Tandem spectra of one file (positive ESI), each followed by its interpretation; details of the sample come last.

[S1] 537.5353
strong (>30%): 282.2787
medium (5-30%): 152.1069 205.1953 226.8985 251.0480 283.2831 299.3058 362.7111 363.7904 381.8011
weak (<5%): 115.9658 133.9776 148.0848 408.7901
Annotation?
Tentatively N-[2-(hexadecanoylamino)ethyl]hexadecanamide, CCCCCCCCCCCCCCCC(=O)NCCNC(=O)CCCCCCCCCCCCCCC or a related isomer (C34H68N2O2, [M+H]+). Class: Fatty Acyls. A better scan would help confirm this. (p = 0.61). RT 10.9 min.
Peaks:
  m/z 299.3058 C18H39N2O+
  m/z 282.2787 C18H36NO+
  m/z 205.1953 C15H25+
  m/z 152.1069 C9H14NO+
Structure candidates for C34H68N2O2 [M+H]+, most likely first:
  61% N-[2-(hexadecanoylamino)ethyl]hexadecanamide, CCCCCCCCCCCCCCCC(=O)NCCNC(=O)CCCCCCCCCCCCCCC
  3% 2-hexyl-N-[2-(2-hexyldecanoylamino)ethyl]decanamide, CCCCCCCCC(CCCCCC)C(=O)NCCNC(=O)C(CCCCCC)CCCCCCCC
  36% not listed

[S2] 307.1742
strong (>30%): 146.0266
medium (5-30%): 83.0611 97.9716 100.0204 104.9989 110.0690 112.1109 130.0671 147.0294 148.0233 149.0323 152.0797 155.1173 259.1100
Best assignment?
Fragments with one fitting formula: 112.1109 C7H14N+, 83.0611 C4H7N2+. No confident formula. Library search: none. RT 3.3 min.

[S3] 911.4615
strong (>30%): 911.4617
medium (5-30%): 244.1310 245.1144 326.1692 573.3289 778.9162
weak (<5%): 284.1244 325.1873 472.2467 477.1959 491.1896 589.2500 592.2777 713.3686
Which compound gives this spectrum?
Tentatively CCC(C)C(NC(=O)C1CCCN1C(=O)CNC(=O)C1CCCN1C(=O)C(Cc1ccccc1)NC(=O)C1CCCN1C(=O)C(Cc1ccc(O)cc1)NC(=O)C(N)C(C)C)C(=O)O or a related isomer (C46H64N8O10, [M+Na]+). Class: Carboxylic acids and derivatives. This ion alone may not settle the call. (p = 0.51). RT 4.0 min.

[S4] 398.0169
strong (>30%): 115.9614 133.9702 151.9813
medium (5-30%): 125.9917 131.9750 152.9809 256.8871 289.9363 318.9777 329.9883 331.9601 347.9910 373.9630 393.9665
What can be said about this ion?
Likely inorganic or metal-containing ion. (p = 0.80). RT 13.7 min.

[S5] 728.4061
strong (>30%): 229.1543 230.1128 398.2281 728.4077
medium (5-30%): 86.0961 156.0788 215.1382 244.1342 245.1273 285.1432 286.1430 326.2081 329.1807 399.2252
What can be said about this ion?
Fragments with one fitting formula: 86.0961 C5H12N+. No confident formula. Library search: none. RT 3.7 min.

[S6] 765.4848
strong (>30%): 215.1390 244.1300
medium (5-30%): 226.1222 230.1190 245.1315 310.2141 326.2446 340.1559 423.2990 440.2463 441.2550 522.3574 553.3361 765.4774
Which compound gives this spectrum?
Likely formula C37H64N8O9 ([M+H]+, ion C37H65N8O9+). (p = 0.89). RT 3.7 min.
Peaks:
  m/z 765.4774 C37H65N8O9+ (precursor)
  m/z 226.1222 C15H16NO+
  m/z 215.1390 C10H19N2O3+

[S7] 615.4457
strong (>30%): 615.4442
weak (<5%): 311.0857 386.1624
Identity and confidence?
The ion is C32H64NaO9+. This ion alone may not settle the call. RT 9.3 min.

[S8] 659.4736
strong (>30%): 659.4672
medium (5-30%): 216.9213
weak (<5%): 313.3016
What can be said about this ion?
Ion formula probably C34H68NaO10+. This ion alone may not settle the call. RT 9.3 min.

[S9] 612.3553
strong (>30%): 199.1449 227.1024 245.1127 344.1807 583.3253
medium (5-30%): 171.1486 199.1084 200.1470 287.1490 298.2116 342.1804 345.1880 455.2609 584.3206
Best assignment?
Neutral losses: C2H4 to 584.3206. No confident formula. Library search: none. RT 4.2 min.

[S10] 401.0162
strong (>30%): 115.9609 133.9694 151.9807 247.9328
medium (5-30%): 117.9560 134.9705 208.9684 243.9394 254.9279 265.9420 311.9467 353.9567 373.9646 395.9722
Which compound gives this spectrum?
Likely inorganic or metal-containing ion. (p = 0.80). RT 13.7 min.

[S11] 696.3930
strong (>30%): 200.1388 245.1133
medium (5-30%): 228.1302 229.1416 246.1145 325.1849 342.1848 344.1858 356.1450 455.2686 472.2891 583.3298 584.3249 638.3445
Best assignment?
No confident formula. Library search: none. RT 4.4 min.

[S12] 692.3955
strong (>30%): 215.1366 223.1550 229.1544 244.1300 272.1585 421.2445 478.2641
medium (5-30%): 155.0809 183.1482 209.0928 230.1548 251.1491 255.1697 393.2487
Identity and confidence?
No confident formula. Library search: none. RT 3.7 min.

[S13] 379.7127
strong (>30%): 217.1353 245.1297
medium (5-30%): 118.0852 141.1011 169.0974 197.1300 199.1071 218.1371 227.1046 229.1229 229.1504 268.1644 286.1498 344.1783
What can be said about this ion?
Fragments with one fitting formula: 118.0852 C5H12NO2+. No confident formula. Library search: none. RT 3.6 min.

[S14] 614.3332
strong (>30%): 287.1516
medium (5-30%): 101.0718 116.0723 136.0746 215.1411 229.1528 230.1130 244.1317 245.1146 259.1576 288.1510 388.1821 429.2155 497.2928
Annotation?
Fragments with one fitting formula: 116.0723 C5H10NO2+, 101.0718 C4H9N2O+. No confident formula. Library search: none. RT 4.0 min.

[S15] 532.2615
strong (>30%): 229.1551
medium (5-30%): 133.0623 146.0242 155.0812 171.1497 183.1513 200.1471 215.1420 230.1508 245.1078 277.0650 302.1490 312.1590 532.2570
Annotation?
Formula candidates: C25H39N3NaO8+ 0.08. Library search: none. RT 3.9 min.

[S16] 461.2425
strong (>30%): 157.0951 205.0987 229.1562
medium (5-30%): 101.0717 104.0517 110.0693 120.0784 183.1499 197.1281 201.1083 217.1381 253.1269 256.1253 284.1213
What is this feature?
Likely formula C20H36N4O6S ([M+H]+, ion C20H37N4O6S+). Class: Carboxylic acids and derivatives. A better scan would help confirm this. (p = 0.88). RT 3.2 min.
Peaks:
  m/z 284.1213 C12H18N3O5+
  m/z 217.1381 C10H21N2OS+
  m/z 197.1281 C10H17N2O2+
  m/z 183.1499 C10H19N2O+
  m/z 110.0693 C5H8N3+
  m/z 104.0517 C4H10NS+
  m/z 101.0717 C4H9N2O+
Structure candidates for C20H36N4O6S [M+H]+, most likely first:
  9% CCC(C)C(NC(=O)C1CCCN1C(=O)C(CCSC)NC(=O)C(N)C(C)O)C(=O)O (in silico)
  4% CSCCC(NC(=O)C(N)C(C)O)C(=O)N1CCCC1C(=O)NC(CC(C)C)C(=O)O (in silico)
  87% not listed

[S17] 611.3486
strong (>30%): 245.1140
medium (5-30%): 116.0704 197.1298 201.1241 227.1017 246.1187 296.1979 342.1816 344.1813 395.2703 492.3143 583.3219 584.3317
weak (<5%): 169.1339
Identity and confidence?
Neutral losses: C2H4 to 583.3219. Fragments with one fitting formula: 116.0704 C5H10NO2+. No confident formula. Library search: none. RT 4.1 min.

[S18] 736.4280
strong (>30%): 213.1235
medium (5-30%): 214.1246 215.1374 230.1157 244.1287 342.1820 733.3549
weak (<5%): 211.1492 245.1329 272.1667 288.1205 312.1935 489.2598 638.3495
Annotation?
No confident formula. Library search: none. RT 3.8 min.

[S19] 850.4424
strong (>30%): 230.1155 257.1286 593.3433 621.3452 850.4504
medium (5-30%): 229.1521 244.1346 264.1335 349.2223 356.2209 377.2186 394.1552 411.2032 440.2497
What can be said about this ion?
No confident formula. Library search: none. RT 3.6 min.

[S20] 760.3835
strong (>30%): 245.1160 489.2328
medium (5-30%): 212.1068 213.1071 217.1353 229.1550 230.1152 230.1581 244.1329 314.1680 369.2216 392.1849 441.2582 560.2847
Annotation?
Likely formula C36H53N7O11 ([M+H]+, ion C36H54N7O11+). A better scan would help confirm this. (p = 0.81). RT 3.3 min.
Peaks:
  m/z 229.1550 C11H21N2O3+
  m/z 217.1353 C13H17N2O+
  m/z 212.1068 C14H14NO+

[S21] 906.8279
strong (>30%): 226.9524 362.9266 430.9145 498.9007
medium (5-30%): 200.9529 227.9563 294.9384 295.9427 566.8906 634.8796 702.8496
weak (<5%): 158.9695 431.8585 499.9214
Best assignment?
Reads as salt cluster ion (C13H13O26Na14+). (p = 0.90). RT 13.2 min.

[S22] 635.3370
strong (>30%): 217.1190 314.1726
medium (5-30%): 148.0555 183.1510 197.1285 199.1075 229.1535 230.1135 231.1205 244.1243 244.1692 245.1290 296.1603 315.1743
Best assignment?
Ion formula probably C30H47N6O9+. A better scan would help confirm this. (p = 0.64). RT 3.2 min.
Peaks:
  m/z 296.1603 C14H22N3O4+
  m/z 245.1290 C14H17N2O2+
  m/z 244.1692 C16H22NO+
  m/z 244.1243 C5H18N5O6+
  m/z 230.1135 C9H16N3O4+
  m/z 229.1535 C11H21N2O3+
  m/z 199.1075 C9H15N2O3+
  m/z 197.1285 C10H17N2O2+
  m/z 183.1510 C10H19N2O+

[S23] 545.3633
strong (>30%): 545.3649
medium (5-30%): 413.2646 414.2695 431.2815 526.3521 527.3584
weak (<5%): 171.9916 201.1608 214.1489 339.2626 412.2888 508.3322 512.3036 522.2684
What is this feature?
Tentatively Leucocholic acid, CC(C)CC(NC(=O)CCC(C)C1CCC2C3C(O)CC4CC(O)CCC4(C)C3CC(O)C12C)C(=O)O or a related isomer (C30H51NO6, [M+Na]+). The selected precursor is its M+1 isotope peak. (p = 0.60). RT 5.5 min.

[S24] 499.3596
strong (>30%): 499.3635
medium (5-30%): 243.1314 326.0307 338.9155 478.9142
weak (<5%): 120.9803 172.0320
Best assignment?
The ion is C26H52NaO7+. This ion alone may not settle the call. RT 8.7 min.

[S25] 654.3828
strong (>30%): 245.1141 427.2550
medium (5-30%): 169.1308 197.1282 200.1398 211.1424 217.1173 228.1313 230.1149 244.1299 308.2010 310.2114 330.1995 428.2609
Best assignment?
Ion formula probably C31H53N6O9+. The selected precursor is its M+1 isotope peak. (p = 0.52). RT 3.2 min.

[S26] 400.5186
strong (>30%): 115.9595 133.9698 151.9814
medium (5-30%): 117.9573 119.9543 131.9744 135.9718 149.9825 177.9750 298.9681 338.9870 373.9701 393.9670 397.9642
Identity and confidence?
Likely inorganic or metal-containing ion. (p = 0.80). RT 13.8 min.

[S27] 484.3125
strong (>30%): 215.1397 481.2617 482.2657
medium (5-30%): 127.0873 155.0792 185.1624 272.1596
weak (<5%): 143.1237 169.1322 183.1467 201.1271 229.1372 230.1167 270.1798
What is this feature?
Likely formula C23H41N5O6 ([M+H]+, ion C23H42N5O6+). Much of the strong signal is not assigned to this ion. RT 3.1 min.

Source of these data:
Acquired on: maXis
Sample metadata: treatment: Leucochoic acid; time: 3 h; setting: bioreactor
Project: Bile Acid Bioreactor Samples
